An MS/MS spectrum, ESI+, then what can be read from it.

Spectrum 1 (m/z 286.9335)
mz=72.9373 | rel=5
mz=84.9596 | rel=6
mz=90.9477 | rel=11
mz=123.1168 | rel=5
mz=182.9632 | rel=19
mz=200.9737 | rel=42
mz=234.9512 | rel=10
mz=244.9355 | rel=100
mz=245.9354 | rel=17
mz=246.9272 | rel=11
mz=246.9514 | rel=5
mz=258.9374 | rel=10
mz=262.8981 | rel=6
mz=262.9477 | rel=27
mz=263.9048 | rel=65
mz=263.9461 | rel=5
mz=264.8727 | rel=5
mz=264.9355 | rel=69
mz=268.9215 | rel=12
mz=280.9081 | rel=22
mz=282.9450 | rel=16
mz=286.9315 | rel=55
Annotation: Likely inorganic or metal-containing ion. It comes off at 14 s.

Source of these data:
Species: Homo sapiens
Acquired on: Q Exactive
Study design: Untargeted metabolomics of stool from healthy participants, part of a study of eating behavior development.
Method: C18 RP-UHPLC, Q Exactive, positive mode
Material: stool
Clinical group: healthy
Extract: ethanol-water (9:1)
Dataset: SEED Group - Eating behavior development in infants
Tags: Metabolomics
